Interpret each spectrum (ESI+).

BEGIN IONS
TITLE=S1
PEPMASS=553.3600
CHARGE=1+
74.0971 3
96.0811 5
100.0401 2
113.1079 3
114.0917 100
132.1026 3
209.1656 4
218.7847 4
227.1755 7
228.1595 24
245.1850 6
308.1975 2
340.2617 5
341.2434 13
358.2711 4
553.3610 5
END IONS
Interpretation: Ranked ion formulas (unconfirmed): C28H49N4O7+ (score 0.55, explains 83%). Top candidate: [M+H]+ of C28H48N4O7. Assuming C28H49N4O7+: fragment formulas: 358.2711 C18H36N3O4+, 341.2434 C18H33N2O4+, 228.1595 C12H22NO3+, 227.1755 C12H23N2O2+, 114.0917 C6H12NO+, 96.0811 C6H10N+. Eluted at 4.8 min.

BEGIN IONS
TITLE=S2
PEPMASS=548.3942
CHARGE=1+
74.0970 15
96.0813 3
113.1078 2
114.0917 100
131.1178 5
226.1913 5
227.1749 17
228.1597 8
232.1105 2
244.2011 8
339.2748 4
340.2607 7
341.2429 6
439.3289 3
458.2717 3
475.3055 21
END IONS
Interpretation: By mass alone: 114.0917 C6H12NO+, 74.0970 C4H12N+. Eluted at 4.8 min.

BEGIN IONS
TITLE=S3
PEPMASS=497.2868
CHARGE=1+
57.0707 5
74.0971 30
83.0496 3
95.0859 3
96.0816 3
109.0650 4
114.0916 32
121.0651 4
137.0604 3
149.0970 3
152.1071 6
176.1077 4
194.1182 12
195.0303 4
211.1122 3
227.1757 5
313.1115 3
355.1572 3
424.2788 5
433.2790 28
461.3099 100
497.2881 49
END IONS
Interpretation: By mass alone: 152.1071 C9H14NO+, 114.0916 C6H12NO+, 74.0971 C4H12N+. Eluted at 4.8 min.

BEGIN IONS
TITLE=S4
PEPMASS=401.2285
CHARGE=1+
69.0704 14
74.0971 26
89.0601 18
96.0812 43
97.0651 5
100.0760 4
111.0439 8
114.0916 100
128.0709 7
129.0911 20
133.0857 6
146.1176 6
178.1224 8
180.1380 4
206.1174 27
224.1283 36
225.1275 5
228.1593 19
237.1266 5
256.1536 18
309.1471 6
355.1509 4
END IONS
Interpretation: By mass alone: 146.1176 C7H16NO2+, 129.0911 C7H13O2+, 128.0709 C6H10NO2+, 114.0916 C6H12NO+, 111.0439 C6H7O2+, 97.0651 C6H9O+, 96.0812 C6H10N+, 89.0601 C4H9O2+, 74.0971 C4H12N+, 69.0704 C5H9+. Eluted at 4.9 min.

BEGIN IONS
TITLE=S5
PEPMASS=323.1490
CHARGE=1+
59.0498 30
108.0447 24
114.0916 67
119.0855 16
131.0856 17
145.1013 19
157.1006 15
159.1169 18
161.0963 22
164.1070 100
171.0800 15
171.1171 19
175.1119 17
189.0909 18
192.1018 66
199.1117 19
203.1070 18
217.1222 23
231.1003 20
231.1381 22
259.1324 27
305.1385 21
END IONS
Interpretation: Composition C17H23O6+; not identified further. Eluted at 4.9 min.
Peaks:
- 305.1385 = C17H21O5+
- 231.1381 = C15H19O2+
- 217.1222 = C14H17O2+
- 203.1070 = C13H15O2+
- 199.1117 = C14H15O+
- 189.0909 = C12H13O2+
- 175.1119 = C12H15O+
- 171.1171 = C13H15+
- 171.0800 = C12H11O+
- 161.0963 = C11H13O+
- 159.1169 = C12H15+
- 145.1013 = C11H13+
- 131.0856 = C10H11+
- 119.0855 = C9H11+
- 59.0498 = C3H7O+
Chance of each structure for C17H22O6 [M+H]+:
- CC(=O)OC1C(O)C2OC3C=C(C)CCC3(C=O)C1(C)C21CO1 (0.32)
- C=C1C=CC2(O)C1C1OC(=O)C(C)C1C(OC(C)=O)CC2(C)O (0.09)
- CC(=O)OC1CC(C)(O)C2CC(=O)C(C)=C2C2OC(=O)C(C)C12 (0.04)
- not listed (0.55)

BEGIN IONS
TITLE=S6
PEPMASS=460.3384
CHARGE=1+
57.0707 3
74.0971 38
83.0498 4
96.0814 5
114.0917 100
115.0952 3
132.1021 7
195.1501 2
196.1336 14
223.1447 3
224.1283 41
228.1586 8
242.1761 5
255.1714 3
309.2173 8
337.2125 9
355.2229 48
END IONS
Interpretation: Ion C23H46N3O6+, likely [M+NH4]+ of C23H42N2O6; structure open. This scan alone may not settle the call. Eluted at 4.9 min.
Peaks:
- 242.1761 = C13H24NO3+
- 224.1283 = C12H18NO3+
- 196.1336 = C11H18NO2+
- 132.1021 = C6H14NO2+
- 114.0917 = C6H12NO+
- 96.0814 = C6H10N+
- 83.0498 = C5H7O+
- 74.0971 = C4H12N+

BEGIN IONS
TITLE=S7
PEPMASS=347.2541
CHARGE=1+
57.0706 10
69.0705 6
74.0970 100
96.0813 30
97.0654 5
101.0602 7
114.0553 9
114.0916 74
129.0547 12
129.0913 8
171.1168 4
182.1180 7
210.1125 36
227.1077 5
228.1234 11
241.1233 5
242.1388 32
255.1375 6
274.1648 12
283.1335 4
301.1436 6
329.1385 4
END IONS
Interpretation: By mass alone: 129.0913 C7H13O2+, 129.0547 C6H9O3+, 114.0916 C6H12NO+, 114.0553 C5H8NO2+, 101.0602 C5H9O2+, 97.0654 C6H9O+, 96.0813 C6H10N+, 74.0970 C4H12N+, 69.0705 C5H9+. Ranked ion formulas (unconfirmed): C17H35N2O5+ (score 0.36, explains 61%). Eluted at 4.9 min.

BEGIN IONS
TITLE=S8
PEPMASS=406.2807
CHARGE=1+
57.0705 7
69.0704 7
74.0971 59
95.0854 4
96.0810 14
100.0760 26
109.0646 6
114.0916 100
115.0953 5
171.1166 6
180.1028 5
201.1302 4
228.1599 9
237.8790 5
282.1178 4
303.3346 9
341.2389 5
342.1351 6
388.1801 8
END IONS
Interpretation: Ranked ion formulas (unconfirmed): C20H40NO7+ (score 0.69, explains 66%). Assuming C20H40NO7+: peaks explained: 228.1599 C12H22NO3+, 180.1028 C10H14NO2+, 171.1166 C13H15+, 109.0646 C7H9O+, 95.0854 C7H11+, 69.0704 C5H9+, 57.0705 C4H9+. Eluted at 4.9 min.

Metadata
Source given for the study: environmental samples
Mass spectrometer: Q Exactive HF
Preparation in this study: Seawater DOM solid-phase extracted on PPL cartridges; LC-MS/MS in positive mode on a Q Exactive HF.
Sample metadata: setting: incubation experiment E1; method: LC-MS/MS positive mode, Q Exactive HF; extract: PPL solid-phase extraction; material: seawater dissolved organic matter
Title: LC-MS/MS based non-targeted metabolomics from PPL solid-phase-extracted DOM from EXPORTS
Keywords: DOM, LC-MS/MS
Accession: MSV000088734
